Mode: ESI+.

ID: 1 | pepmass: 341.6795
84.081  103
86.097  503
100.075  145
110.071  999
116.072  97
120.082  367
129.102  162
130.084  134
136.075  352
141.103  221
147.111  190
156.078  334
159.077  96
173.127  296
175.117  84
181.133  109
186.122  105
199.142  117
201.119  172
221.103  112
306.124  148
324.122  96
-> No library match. No confident formula. Low-mass fragments fit 136.075 C8H10NO+, 110.071 C5H8N3+, 100.075 C5H10NO+, 84.081 C5H10N+. Observed at 2.4 min.

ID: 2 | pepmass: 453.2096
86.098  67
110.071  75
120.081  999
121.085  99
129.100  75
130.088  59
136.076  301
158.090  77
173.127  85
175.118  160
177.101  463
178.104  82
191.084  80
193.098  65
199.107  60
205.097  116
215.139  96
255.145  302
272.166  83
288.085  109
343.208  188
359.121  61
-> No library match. No confident formula. Low-mass fragments fit 136.076 C8H10NO+, 110.071 C5H8N3+. Observed at 2.4 min.

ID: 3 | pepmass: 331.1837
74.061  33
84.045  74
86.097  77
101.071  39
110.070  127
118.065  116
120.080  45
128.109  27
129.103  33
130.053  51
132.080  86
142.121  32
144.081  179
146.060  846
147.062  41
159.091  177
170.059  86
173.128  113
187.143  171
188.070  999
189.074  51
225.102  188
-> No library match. No confident formula. Low-mass fragments fit 159.091 C10H11N2+, 144.081 C10H10N+, 118.065 C8H8N+. Observed at 2.4 min.

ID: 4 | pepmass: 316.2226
70.064  24
72.081  26
84.080  37
86.097  681 (C5H12N+)
87.056  30
110.073  36
120.081  58
128.107  150 (C7H14NO+)
129.102  23
130.084  47
136.078  32
147.112  55 (C6H15N2O2+)
155.118  29
159.111  43
173.128  999 (C8H17N2O2+)
174.130  88
175.120  52
195.085  24
199.179  46
201.122  24
203.138  26
231.170  38
-> Likely formula C15H29N3O4 ([M+H]+, ion C15H30N3O4+). This scan alone may not settle the call. Estimated probability 0.89. Observed at 2.5 min.

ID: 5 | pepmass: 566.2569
84.045  106 (C4H6NO+)
102.055  284 (C4H8NO2+)
110.071  252 (C5H8N3+)
136.076  422 (C8H10NO+)
155.081  141 (C7H11N2O2+)
167.092  108 (C7H11N4O+)
173.092  97 (C7H13N2O3+)
195.088  132 (C8H11N4O2+)
201.087  999 (C8H13N2O4+)
219.097  112 (C8H15N2O5+)
224.112  98 (C8H18NO6+)
252.110  173
309.131  180 (C12H17N6O4+)
337.198  210 (C15H25N6O3+)
338.201  84
365.194  124 (C16H25N6O4+)
380.165  132 (C14H26N3O9+)
421.695  93
422.213  185
465.256  152 (C22H35N5O6+•)
493.251  309 (C23H35N5O7+•)
509.211  123 (C22H31N5O9+•)
-> Ion formula probably C24H36N7O9+. Estimated probability 0.58. Observed at 2.5 min.

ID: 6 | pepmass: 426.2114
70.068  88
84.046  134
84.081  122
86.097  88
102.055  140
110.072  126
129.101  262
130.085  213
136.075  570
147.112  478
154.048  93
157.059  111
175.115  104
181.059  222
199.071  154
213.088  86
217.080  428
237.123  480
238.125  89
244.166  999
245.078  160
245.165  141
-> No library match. No confident formula. Low-mass fragments fit 136.075 C8H10NO+, 102.055 C4H8NO2+, 86.097 C5H12N+, 84.081 C5H10N+. Observed at 2.5 min.

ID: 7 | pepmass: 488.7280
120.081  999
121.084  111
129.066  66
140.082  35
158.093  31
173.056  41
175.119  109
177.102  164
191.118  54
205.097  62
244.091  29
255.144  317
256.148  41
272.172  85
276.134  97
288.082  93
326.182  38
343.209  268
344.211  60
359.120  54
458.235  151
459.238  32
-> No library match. No confident formula. Low-mass fragments fit 129.066 C5H9N2O2+. Observed at 2.5 min.

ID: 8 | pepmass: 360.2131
84.045  264 (C4H6NO+)
84.081  110 (C5H10N+)
86.097  545 (C5H12N+)
102.055  340 (C4H8NO2+)
110.072  332 (C5H8N3+)
118.086  153 (C5H12NO2+)
120.080  188
129.102  164
130.084  174
136.075  194 (C8H10NO+)
141.066  143 (C6H9N2O2+)
143.119  201 (C7H15N2O+)
152.107  100 (C9H14NO+)
157.134  99 (C8H17N2O+)
170.118  209 (C9H16NO2+)
175.119  111
197.128  604 (C10H17N2O2+)
201.123  104 (C9H17N2O3+)
215.139  999 (C10H19N2O3+)
216.140  120
231.167  124
235.115  130
-> [M+H]+ of C16H29N3O6; a weak lead is Glu-Val-Leu, CC(C)CC(NC(=O)C(NC(=O)C(N)CCC(=O)O)C(C)C)C(=O)O or something close to it. Estimated probability 0.51. Observed at 2.5 min.
Chance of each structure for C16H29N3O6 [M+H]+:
  Glu-Val-Leu, CC(C)CC(NC(=O)C(NC(=O)C(N)CCC(=O)O)C(C)C)C(=O)O (11%)
  Glu-Leu-Val, CC(C)CC(NC(=O)C(N)CCC(=O)O)C(=O)NC(C(=O)O)C(C)C (9%)
  Glu-Val-Ile, CCC(C)C(NC(=O)C(NC(=O)C(N)CCC(=O)O)C(C)C)C(=O)O (4%)
  Glu-Ile-Val, CCC(C)C(NC(=O)C(N)CCC(=O)O)C(=O)NC(C(=O)O)C(C)C (4%)
  not listed (72%)

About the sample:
Source: Mus musculus
MS platform: impact
Method: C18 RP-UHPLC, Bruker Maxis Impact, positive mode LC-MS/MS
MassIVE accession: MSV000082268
